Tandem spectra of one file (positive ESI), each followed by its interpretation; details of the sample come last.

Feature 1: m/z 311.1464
67.054 / 11 C5H7+
79.054 / 11 C6H7+
81.070 / 14 C6H9+
84.960 / 15
91.054 / 13 C7H7+
93.070 / 14 C7H9+
95.086 / 12 C7H11+
123.042 / 93 C5H8NaO2+
123.081 / 16 C8H11O+
137.058 / 23 C6H10NaO2+
163.073 / 17 C8H12NaO2+
237.110 / 100 C11H18NaO4+
253.141 / 37 C12H22NaO4+
311.147 / 30 C14H24NaO6+ (precursor)
Result: Best ion formula, uncertain: C14H24NaO6+. Confidence 0.69. Retention 383 s. Collision energy 60.

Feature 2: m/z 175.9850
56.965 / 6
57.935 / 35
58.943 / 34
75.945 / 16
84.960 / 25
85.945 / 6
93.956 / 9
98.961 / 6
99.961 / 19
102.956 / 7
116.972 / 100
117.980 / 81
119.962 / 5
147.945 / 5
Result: Likely inorganic or metal-containing ion. Confidence 0.80. Retention 384 s. Collision energy 60.

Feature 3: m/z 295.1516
56.965 / 9
67.054 / 10 C5H7+
84.960 / 12
90.977 / 8
95.086 / 11 C7H11+
105.070 / 11 C8H9+
123.042 / 65 C5H8NaO2+
123.081 / 32 C8H11O+
137.097 / 13 C9H13O+
163.073 / 9 C8H12NaO2+
177.089 / 100 C9H14NaO2+
221.116 / 9 C11H18NaO3+
235.131 / 49 C12H20NaO3+
295.152 / 79 C14H24NaO5+ (precursor)
Result: Best ion formula, uncertain: C14H24NaO5+. Confidence 0.50. Retention 383 s. Collision energy 60.

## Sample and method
Acquired on: Thermo Q Exactive Orbitrap
Run type: pooled QC
Method: positive mode, data-dependent top5 MS2
Run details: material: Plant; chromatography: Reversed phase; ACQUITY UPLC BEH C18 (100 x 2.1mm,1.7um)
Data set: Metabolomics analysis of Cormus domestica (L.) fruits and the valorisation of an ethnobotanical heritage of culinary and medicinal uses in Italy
